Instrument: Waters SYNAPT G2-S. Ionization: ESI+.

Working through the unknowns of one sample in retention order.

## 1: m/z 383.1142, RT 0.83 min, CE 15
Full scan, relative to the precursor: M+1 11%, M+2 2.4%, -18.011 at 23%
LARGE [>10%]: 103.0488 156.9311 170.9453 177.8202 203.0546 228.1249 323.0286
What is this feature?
Ion formula probably C12H24NaO12+. This ion alone may not settle the call. Much of the strong signal is not assigned to this ion.

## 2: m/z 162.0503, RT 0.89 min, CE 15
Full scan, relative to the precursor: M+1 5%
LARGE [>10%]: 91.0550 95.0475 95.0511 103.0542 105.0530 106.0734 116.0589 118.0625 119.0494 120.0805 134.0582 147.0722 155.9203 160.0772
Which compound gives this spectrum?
Formula: undetermined. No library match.

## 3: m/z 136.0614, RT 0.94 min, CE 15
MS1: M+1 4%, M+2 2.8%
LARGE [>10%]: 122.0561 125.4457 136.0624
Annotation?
The ion is C5H6N5+. This scan alone may not settle the call.

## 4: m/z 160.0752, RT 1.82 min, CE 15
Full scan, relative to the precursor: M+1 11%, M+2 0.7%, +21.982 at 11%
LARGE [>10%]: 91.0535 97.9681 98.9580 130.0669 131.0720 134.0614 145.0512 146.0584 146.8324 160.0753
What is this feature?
Ion C10H10NO+, likely [M+H]+ of C10H9NO; structure open.

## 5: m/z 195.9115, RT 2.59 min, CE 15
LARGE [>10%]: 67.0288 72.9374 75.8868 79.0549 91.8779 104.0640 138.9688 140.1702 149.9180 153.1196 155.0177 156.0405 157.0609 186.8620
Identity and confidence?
Formula: undetermined. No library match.

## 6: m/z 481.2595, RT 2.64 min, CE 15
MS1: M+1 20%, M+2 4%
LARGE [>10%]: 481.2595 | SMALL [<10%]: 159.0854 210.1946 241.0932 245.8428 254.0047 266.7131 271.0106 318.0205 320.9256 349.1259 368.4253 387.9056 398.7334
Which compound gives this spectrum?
Ion formula probably C20H42NaO11+. This ion alone may not settle the call.

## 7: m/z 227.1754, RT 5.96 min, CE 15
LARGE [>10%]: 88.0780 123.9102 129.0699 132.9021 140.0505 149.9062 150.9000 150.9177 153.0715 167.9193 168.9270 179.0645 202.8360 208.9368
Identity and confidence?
Formula: undetermined. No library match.

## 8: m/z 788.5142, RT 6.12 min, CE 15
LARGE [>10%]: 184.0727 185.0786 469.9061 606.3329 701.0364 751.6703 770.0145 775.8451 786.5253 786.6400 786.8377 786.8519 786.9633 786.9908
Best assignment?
Ion formula probably C43H76NNaO8P+. This ion alone may not settle the call. Much of the strong signal is not assigned to this ion. The spectrum may be mixed.

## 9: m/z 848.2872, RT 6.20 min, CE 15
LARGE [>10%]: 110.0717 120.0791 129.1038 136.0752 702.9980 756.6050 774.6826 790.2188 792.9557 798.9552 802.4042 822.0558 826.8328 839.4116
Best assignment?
Formula: undetermined. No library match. The spectrum may be mixed.

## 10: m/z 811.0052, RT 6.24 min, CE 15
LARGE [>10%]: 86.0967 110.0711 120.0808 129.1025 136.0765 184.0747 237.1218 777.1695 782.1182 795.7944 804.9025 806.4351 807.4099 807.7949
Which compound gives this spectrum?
Formula: undetermined. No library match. The spectrum may be mixed.

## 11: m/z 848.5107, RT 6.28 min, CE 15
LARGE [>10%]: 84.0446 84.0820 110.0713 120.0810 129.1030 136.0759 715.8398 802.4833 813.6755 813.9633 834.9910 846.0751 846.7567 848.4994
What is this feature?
Formula: undetermined. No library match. The spectrum may be mixed.

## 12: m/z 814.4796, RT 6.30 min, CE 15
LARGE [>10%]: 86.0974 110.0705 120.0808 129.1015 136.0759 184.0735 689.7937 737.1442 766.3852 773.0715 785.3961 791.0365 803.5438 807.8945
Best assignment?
Formula: undetermined. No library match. The spectrum may be mixed.

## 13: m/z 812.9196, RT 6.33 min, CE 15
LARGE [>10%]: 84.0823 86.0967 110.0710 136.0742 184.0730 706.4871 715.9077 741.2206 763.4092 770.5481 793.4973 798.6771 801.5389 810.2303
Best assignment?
Formula: undetermined. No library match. The spectrum may be mixed.

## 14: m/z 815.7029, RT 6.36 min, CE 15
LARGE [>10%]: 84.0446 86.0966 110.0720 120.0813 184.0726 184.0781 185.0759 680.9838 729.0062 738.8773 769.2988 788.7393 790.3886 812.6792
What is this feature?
Formula: undetermined. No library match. The spectrum may be mixed.

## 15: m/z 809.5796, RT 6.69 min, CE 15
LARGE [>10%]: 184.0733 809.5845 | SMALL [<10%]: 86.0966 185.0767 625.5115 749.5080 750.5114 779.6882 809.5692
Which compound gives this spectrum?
Ion formula probably C45H82N2O8P+. This ion alone may not settle the call. (p = 0.79) The spectrum may be mixed.
Peak assignments: 86.0966 C5H12N+ | 184.0733 C5H15NO4P+ | 749.5080 C43H74O8P+ (C2H8N2 lost) | 750.5114 C42H73NO8P+ (C3H9N lost) | 809.5845 C45H82N2O8P+ precursor

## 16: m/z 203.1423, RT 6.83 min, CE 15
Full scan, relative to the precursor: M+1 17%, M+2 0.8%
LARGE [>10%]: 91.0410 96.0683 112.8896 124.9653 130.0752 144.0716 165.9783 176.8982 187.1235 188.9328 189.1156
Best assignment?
The ion is C14H19O+. May be an in-source fragment. Much of the strong signal is not assigned to this ion.

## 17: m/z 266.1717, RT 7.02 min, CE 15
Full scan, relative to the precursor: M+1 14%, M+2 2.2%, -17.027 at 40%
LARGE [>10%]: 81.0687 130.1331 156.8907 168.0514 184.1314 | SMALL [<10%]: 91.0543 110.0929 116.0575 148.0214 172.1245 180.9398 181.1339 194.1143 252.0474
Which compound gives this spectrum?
Formula: undetermined. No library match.

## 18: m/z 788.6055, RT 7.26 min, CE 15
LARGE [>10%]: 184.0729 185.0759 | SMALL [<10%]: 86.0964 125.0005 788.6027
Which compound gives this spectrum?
Ion formula probably C44H85NO8P+. The selected precursor is its M+2 isotope peak. (p = 0.69) The spectrum may be mixed.

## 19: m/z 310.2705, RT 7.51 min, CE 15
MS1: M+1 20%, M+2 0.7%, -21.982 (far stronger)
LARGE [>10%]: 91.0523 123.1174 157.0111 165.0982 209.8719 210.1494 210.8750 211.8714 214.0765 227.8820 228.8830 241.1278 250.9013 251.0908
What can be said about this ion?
Ion formula probably C17H37NNaO2+. This ion alone may not settle the call. Much of the strong signal is not assigned to this ion.

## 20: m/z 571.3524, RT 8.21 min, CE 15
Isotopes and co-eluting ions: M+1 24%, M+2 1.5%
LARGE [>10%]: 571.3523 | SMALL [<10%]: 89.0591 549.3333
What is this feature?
Likely multiply charged ion. This ion alone may not settle the call. (p = 0.90)

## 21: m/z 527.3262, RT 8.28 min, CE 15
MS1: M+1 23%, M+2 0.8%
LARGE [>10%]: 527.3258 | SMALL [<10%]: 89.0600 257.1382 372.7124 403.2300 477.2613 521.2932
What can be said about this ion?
Likely multiply charged ion. This ion alone may not settle the call. (p = 0.90)

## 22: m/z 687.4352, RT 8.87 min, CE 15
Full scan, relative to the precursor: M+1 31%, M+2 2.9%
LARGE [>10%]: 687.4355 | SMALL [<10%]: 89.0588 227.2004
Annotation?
Likely multiply charged ion. This ion alone may not settle the call. (p = 0.90)

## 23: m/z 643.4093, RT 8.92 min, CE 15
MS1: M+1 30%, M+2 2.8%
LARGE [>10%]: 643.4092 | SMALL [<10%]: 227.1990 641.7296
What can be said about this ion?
Likely multiply charged ion. This ion alone may not settle the call. (p = 0.90)

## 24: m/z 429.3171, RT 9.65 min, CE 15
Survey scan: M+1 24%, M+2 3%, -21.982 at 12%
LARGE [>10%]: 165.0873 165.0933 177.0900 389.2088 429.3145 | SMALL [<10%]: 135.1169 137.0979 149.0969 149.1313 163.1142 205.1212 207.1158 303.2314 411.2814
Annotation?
Formula: undetermined. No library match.

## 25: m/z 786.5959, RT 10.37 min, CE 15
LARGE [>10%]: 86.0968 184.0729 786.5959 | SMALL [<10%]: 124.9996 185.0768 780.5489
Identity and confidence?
The ion is C44H85NO8P+. Likely class: Glycerophospholipids. This scan alone may not settle the call. (p = 0.96) The spectrum may be mixed.
Peak assignments: 86.0968 C5H12N+ | 124.9996 C2H6O4P+ | 184.0729 C5H15NO4P+ | 786.5959 C44H85NO8P+ precursor

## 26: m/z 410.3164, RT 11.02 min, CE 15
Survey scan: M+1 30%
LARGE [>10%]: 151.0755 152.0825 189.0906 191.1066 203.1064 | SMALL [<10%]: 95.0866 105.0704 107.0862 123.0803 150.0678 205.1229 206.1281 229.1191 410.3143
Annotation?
Ranked ion formulas (unconfirmed): C24H45NO2P+ 0.09. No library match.

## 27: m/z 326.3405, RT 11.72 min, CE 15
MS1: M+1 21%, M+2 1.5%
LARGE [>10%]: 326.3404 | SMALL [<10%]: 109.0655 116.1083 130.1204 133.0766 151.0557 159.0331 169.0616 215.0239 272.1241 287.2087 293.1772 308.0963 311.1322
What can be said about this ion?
Formula: undetermined. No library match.

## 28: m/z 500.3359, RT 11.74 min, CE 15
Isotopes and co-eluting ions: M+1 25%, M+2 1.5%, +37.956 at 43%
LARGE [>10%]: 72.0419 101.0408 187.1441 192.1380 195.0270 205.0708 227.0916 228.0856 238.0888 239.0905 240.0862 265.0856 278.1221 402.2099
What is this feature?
Ion formula probably C31H48NO2S+. The selected precursor is its M+2 isotope peak.

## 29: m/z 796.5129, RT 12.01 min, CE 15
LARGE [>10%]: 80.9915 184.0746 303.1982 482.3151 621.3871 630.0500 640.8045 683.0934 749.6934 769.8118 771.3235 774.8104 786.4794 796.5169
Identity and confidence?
Formula: undetermined. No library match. The spectrum may be mixed.

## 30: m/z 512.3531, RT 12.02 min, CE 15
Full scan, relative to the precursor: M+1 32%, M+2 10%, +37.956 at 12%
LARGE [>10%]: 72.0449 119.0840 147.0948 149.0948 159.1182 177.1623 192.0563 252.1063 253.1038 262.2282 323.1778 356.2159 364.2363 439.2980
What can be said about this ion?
Formula: undetermined. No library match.
